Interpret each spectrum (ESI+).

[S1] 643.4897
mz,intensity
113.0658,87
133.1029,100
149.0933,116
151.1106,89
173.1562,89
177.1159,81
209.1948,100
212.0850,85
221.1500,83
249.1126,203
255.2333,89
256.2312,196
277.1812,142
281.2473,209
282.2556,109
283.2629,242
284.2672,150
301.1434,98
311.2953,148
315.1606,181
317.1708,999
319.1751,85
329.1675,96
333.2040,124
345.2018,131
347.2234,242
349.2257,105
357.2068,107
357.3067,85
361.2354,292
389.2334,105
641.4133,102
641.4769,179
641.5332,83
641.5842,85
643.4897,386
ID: Best ion formula, uncertain: C38H68NaO6+. Another ion of the same compound would help confirm this. Elutes at 9.7 min.
Annotated peaks: m/z 149.0933 C8H14NaO+ | m/z 221.1500 C12H22NaO2+ | m/z 249.1126 C14H17O4+ | m/z 255.2333 C16H31O2+ | m/z 277.1812 C17H25O3+ | m/z 281.2473 C18H33O2+ | m/z 283.2629 C18H35O2+ | m/z 311.2953 C20H39O2+ | m/z 317.1708 C17H26NaO4+ | m/z 345.2018 C19H30NaO4+ | m/z 347.2234 C21H31O4+ | m/z 643.4897 precursor

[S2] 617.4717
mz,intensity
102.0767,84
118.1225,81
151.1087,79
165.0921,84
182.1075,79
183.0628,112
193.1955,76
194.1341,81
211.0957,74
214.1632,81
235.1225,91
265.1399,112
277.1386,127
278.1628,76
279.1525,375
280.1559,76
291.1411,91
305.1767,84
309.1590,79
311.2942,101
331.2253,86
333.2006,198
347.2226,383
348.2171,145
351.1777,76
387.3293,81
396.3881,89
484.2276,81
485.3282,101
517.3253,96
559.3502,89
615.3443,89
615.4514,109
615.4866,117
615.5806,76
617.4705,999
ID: By mass alone: 165.0921 C10H13O2+, 118.1225 C6H16NO+. No confident formula. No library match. Elutes at 9.8 min.

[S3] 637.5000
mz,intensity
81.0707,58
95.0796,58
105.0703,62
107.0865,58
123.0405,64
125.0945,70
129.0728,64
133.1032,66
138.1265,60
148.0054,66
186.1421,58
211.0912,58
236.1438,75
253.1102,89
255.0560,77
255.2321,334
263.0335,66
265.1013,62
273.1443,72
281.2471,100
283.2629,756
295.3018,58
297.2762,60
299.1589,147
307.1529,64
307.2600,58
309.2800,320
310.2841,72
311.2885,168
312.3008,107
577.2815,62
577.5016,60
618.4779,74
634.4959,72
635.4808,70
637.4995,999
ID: By mass alone: 107.0865 C8H11+, 105.0703 C8H9+, 81.0707 C6H9+. No confident formula. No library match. Elutes at 9.9 min.

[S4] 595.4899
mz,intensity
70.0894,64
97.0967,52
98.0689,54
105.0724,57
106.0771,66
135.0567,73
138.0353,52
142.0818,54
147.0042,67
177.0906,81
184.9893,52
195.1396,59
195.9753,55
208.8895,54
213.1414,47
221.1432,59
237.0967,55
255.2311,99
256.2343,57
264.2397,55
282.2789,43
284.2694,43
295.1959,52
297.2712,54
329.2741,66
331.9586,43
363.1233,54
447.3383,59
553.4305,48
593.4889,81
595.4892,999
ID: Best ion formula, uncertain: C34H68NaO6+. Another ion of the same compound would help confirm this. Elutes at 9.9 min.

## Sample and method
Sample origin: Homo sapiens
MS platform: maXis
Study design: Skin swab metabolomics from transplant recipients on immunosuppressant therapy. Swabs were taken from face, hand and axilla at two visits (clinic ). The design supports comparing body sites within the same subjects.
Side: Left
Treatment: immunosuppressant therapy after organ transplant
Clinical group: transplant recipients, chronic illness
Method: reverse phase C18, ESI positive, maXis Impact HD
Material: hand skin swab
Time: clinic visit
Extract: methanol 100%
Title: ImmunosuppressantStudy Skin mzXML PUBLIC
